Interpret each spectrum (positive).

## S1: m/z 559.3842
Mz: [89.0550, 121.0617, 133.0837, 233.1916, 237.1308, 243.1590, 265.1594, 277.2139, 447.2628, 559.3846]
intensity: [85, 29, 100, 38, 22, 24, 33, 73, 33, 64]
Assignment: Tentative composition C30H55O9+. Some main peaks are unassigned, so the spectrum may be mixed. Elutes at 12.8 min.

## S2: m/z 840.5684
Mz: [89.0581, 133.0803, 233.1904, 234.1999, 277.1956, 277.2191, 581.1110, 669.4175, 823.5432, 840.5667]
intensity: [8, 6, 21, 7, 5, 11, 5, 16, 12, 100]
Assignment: Ion formula C42H82NO15+; adduct and structure open. This scan alone may not settle the call. Elutes at 12.8 min.

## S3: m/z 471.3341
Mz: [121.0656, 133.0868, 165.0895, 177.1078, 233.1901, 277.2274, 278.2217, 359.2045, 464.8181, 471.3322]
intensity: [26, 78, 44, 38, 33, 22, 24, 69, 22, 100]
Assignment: Tentative composition C26H47O7+. This scan alone may not settle the call. Elutes at 12.9 min.

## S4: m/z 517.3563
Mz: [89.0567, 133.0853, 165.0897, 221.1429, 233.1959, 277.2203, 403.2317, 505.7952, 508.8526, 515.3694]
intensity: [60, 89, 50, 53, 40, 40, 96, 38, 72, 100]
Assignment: Tentative composition C31H49O6+. This scan alone may not settle the call. Some main peaks are unassigned, so the spectrum may be mixed. Elutes at 12.9 min.

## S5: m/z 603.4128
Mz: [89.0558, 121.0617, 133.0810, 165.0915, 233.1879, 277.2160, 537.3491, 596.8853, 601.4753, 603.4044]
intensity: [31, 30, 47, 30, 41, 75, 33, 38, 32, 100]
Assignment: Tentative composition C32H59O10+. This scan alone may not settle the call. Some main peaks are unassigned, so the spectrum may be mixed. Elutes at 12.9 min.

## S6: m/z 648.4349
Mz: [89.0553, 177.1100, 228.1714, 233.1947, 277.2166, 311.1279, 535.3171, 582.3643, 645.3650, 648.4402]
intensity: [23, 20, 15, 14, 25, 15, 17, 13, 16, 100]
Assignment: Tentative composition C34H63O11+. The selected precursor is its M+1 isotope peak. Elutes at 12.9 min.

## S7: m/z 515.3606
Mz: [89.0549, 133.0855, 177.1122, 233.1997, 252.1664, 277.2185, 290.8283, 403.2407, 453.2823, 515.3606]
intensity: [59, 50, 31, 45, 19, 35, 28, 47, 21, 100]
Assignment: Tentative composition C28H51O8+. This scan alone may not settle the call. Some main peaks are unassigned, so the spectrum may be mixed. Elutes at 12.9 min.

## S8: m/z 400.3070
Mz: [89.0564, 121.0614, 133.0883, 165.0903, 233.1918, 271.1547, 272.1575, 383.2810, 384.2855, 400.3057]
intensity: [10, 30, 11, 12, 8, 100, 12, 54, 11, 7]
assignment: [null, null, null, "C10H13O2+", null, "C14H23O5+ loss of C8H19N", null, "C22H39O5+ loss of NH3", null, "C22H42NO5+ precursor"]
Assignment: [M+NH4]+ of C22H38O5; best candidate, uncertain: Triton X-45(n=4), CC(C)(C)CC(C)(C)c1ccc(OCCOCCOCCOCCO)cc1. Likely class: Benzene and substituted derivatives. Elutes at 13.0 min.
Structure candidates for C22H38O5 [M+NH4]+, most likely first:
0.67 Triton X-45(n=4), CC(C)(C)CC(C)(C)c1ccc(OCCOCCOCCOCCO)cc1
0.03 CCCCCC(C)(C)c1ccc(OCCOCCOCCOCCO)cc1
0.30 something else

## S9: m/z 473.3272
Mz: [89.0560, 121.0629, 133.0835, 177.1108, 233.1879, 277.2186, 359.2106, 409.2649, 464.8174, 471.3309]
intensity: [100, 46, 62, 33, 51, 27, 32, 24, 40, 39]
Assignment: Tentative composition C26H47O7+. The selected precursor is its M+2 isotope peak. Elutes at 13.0 min.

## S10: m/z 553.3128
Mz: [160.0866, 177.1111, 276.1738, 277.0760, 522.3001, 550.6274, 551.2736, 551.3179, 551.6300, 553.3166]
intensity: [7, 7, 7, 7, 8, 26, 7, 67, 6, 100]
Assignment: Tentative composition C28H50KO8+. This ion alone may not settle the call. Elutes at 13.0 min.

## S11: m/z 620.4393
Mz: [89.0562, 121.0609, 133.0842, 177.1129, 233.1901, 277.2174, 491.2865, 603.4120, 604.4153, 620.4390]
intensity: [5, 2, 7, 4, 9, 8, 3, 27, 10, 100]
assignment: [null, null, "C6H13O3+", "C8H17O4+", "C16H25O+", "C18H29O2+", "C24H43O10+ loss of C8H19N", "C32H59O10+ loss of NH3", null, "C32H62NO10+ precursor"]
Assignment: [M+NH4]+ of C32H58O10; best candidate, uncertain: Igepal CA, CC(C)(C)CC(C)(C)c1ccc(OCCOCCOCCOCCOCCOCCOCCOCCOCCO)cc1. Elutes at 13.0 min.
Structure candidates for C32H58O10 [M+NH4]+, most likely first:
0.60 Igepal CA, CC(C)(C)CC(C)(C)c1ccc(OCCOCCOCCOCCOCCOCCOCCOCCOCCO)cc1
0.13 CCCCCCCCc1ccc(OCCOCCOCCOCCOCCOCCOCCOCCOCCO)cc1
0.27 something else

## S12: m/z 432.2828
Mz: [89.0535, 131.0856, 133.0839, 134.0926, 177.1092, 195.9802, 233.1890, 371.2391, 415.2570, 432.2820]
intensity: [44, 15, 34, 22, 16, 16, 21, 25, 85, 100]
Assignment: Tentative composition C18H42NO10+. This scan alone may not settle the call. Elutes at 13.0 min.

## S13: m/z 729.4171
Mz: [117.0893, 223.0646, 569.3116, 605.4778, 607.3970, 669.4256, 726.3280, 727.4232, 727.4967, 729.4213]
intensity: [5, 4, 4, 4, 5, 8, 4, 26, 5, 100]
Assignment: Tentative composition C39H62NaO11+. This scan alone may not settle the call. Elutes at 13.1 min.

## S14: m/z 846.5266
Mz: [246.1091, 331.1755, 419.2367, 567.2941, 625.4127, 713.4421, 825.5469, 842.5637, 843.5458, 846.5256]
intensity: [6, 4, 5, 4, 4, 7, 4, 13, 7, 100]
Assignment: Ion formula C36H80NO20+; adduct and structure open. This ion alone may not settle the call. Elutes at 13.1 min.

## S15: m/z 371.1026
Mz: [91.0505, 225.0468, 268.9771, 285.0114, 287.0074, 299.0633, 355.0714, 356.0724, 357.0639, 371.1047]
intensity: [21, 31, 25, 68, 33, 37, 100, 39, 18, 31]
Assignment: Likely siloxane background ion. Elutes at 13.1 min.

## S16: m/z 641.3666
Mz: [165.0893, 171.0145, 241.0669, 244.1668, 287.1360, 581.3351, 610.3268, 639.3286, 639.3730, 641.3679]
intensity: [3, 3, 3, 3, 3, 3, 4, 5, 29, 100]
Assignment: Ion formula C32H58KO10+; adduct and structure open. This ion alone may not settle the call. Elutes at 13.1 min.

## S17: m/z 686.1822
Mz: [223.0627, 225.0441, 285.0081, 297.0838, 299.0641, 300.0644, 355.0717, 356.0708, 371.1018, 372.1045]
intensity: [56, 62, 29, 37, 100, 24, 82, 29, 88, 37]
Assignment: Likely siloxane background ion. This scan alone may not settle the call. Elutes at 13.1 min.

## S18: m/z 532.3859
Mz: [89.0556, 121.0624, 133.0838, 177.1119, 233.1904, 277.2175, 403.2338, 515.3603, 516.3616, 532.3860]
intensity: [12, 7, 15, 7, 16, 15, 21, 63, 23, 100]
assignment: [null, null, null, null, "C16H25O+", "C18H29O2+", "C20H35O8+ loss of C8H19N", "C28H51O8+ loss of NH3", null, "C28H54NO8+ precursor"]
Assignment: Likely CC(C)(C)CC(C)(C)c1ccc(OCCOCCOCCOCCOCCOCCOCCO)cc1 (C28H50O8, [M+NH4]+). Likely class: Benzene and substituted derivatives. Elutes at 13.1 min.
Structure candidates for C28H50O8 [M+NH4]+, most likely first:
0.76 CC(C)(C)CC(C)(C)c1ccc(OCCOCCOCCOCCOCCOCCOCCO)cc1
0.04 CCCCCC(C)(C)c1ccc(OCCOCCOCCOCCOCCOCCOCCO)cc1
0.20 something else

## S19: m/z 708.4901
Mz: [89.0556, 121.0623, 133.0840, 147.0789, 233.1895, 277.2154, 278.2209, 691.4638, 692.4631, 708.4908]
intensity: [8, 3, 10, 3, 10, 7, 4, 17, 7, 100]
assignment: [null, null, "C6H13O3+", "C10H11O+", "C16H25O+", "C18H29O2+", null, "C36H67O12+ loss of NH3", null, "C36H70NO12+ precursor"]
Assignment: [M+NH4]+ of C36H66O12; best candidate, uncertain: Octoxynol-11, CC(C)(C)CC(C)(C)c1ccc(OCCOCCOCCOCCOCCOCCOCCOCCOCCOCCOCCO)cc1. Elutes at 13.1 min.
Structure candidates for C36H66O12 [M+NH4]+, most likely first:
0.51 Octoxynol-11, CC(C)(C)CC(C)(C)c1ccc(OCCOCCOCCOCCOCCOCCOCCOCCOCCOCCOCCO)cc1
0.11 CCCCCCCCc1ccc(OCCOCCOCCOCCOCCOCCOCCOCCOCCOCCOCCO)cc1
0.38 something else

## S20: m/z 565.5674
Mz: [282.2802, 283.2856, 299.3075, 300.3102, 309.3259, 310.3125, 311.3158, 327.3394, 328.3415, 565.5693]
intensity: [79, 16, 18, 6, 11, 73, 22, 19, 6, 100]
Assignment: Likely N-[2-(hexadecanoylamino)ethyl]octadecanamide, CCCCCCCCCCCCCCCCCC(=O)NCCNC(=O)CCCCCCCCCCCCCCC or a close isomer (C36H72N2O2, [M+H]+). Elutes at 13.1 min.

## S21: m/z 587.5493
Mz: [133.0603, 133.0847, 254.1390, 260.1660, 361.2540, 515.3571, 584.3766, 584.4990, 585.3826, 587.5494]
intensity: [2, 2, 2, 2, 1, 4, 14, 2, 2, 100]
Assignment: Ion formula C36H72N2NaO2+; adduct and structure open. This ion alone may not settle the call. Elutes at 13.2 min.

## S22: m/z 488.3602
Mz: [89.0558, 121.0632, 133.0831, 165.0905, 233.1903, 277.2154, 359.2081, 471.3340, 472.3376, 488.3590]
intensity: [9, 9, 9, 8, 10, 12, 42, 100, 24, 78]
assignment: [null, "C8H9O+", null, "C10H13O2+", "C16H25O+", null, "C18H31O7+ loss of C8H19N", "C26H47O7+ loss of NH3", null, "C26H50NO7+ precursor"]
Assignment: Likely CC(C)(C)CC(C)(C)c1ccc(OCCOCCOCCOCCOCCOCCO)cc1 (C26H46O7, [M+NH4]+). Likely class: Benzene and substituted derivatives. Elutes at 13.2 min.
Structure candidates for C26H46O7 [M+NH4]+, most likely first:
0.77 CC(C)(C)CC(C)(C)c1ccc(OCCOCCOCCOCCOCCOCCO)cc1
0.23 something else

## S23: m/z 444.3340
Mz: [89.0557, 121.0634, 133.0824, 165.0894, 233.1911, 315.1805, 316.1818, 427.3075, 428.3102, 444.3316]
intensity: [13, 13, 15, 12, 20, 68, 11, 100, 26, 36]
assignment: [null, "C8H9O+", null, "C10H13O2+", "C16H25O+", "C16H27O6+ loss of C8H19N", null, "C24H43O6+ loss of NH3", null, "C24H46NO6+ precursor"]
Assignment: Likely CC(C)(C)CC(C)(C)c1ccc(OCCOCCOCCOCCOCCO)cc1 (C24H42O6, [M+NH4]+). Elutes at 13.2 min.
Structure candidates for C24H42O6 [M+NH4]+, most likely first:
0.75 CC(C)(C)CC(C)(C)c1ccc(OCCOCCOCCOCCOCCO)cc1
0.05 CCCCCC(C)(C)c1ccc(OCCOCCOCCOCCOCCO)cc1
0.20 something else

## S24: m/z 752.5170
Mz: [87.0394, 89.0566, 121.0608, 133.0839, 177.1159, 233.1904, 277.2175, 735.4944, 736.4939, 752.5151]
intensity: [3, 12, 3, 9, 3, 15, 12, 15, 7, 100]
assignment: [null, null, null, "C6H13O3+", null, "C16H25O+", "C18H29O2+", null, null, "C38H74NO13+ precursor"]
Assignment: Ion formula C38H74NO13+; adduct and structure open. Elutes at 13.3 min.

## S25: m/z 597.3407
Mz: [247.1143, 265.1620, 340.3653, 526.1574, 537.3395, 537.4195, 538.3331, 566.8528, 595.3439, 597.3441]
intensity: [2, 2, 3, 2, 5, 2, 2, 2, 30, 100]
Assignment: Ion formula C30H54KO9+; adduct and structure open. This ion alone may not settle the call. Elutes at 13.3 min.

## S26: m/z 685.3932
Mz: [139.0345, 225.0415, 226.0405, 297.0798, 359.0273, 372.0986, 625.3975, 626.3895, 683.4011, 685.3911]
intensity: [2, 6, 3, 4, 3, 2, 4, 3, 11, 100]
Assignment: Ion formula C34H62KO11+; adduct and structure open. This ion alone may not settle the call. Elutes at 13.3 min.

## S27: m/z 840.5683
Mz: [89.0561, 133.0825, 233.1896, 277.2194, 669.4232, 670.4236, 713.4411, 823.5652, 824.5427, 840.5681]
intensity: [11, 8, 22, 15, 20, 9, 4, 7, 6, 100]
assignment: [null, null, "C16H25O+", null, null, null, null, null, null, "C42H82NO15+ precursor"]
Assignment: Ion formula C42H82NO15+; adduct and structure open. This scan alone may not settle the call. Elutes at 13.4 min.

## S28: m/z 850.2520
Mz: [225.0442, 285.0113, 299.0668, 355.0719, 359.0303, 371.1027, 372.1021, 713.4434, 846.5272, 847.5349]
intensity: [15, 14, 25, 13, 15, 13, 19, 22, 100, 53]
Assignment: Likely siloxane background ion. This scan alone may not settle the call. Elutes at 13.4 min.

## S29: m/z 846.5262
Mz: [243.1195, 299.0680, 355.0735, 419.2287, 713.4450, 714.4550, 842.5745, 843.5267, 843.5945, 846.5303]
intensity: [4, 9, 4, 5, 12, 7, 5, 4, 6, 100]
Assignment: Ion formula C36H80NO20+; adduct and structure open. This ion alone may not settle the call. Elutes at 13.4 min.

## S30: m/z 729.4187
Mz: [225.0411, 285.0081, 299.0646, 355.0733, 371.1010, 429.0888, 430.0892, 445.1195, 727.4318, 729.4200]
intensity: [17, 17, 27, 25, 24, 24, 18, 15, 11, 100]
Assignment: Ion formula C36H66KO12+; adduct and structure open. This ion alone may not settle the call. Elutes at 13.5 min.

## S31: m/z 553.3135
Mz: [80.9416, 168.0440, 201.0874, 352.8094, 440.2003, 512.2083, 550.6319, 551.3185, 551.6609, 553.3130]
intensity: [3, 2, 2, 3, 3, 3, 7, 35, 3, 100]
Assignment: Tentative composition C28H50KO8+. This ion alone may not settle the call. Elutes at 13.5 min.

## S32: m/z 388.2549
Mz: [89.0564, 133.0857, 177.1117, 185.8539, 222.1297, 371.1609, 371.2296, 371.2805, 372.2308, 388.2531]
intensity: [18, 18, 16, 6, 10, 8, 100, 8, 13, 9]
assignment: [null, "C6H13O3+", "C8H17O4+", null, null, null, "C16H35O9+ loss of NH3", null, null, "C16H38NO9+ precursor"]
Assignment: Likely Octaethylene glycol, OCCOCCOCCOCCOCCOCCOCCOCCO (C16H34O9, [M+NH4]+). This scan alone may not settle the call. Elutes at 13.5 min.
Structure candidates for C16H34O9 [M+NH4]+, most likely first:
0.85 Octaethylene glycol, OCCOCCOCCOCCOCCOCCOCCOCCO
0.15 something else

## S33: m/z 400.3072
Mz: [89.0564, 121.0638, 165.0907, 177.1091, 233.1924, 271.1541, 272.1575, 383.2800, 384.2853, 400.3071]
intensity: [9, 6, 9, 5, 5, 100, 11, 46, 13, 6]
assignment: [null, "C8H9O+", "C10H13O2+", null, null, "C14H23O5+ loss of C8H19N", null, "C22H39O5+ loss of NH3", null, "C22H42NO5+ precursor"]
Assignment: [M+NH4]+ of C22H38O5; best candidate, uncertain: Triton X-45(n=4), CC(C)(C)CC(C)(C)c1ccc(OCCOCCOCCOCCO)cc1. Likely class: Benzene and substituted derivatives. Elutes at 13.5 min.
Structure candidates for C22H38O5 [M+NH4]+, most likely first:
0.68 Triton X-45(n=4), CC(C)(C)CC(C)(C)c1ccc(OCCOCCOCCOCCO)cc1
0.03 CCCCCC(C)(C)c1ccc(OCCOCCOCCOCCO)cc1
0.29 something else

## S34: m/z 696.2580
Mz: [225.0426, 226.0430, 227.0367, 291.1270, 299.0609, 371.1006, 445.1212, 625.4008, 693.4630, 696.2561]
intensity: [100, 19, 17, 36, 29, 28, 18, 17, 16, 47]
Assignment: Likely siloxane background ion. Elutes at 13.6 min.

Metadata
Sample origin: Citrus sinensis
Mass spectrometer: maXis 4G
Study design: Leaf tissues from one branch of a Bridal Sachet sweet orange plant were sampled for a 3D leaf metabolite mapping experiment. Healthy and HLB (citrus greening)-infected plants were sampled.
Material: leaf
Extract: ethanol (100%)
Study: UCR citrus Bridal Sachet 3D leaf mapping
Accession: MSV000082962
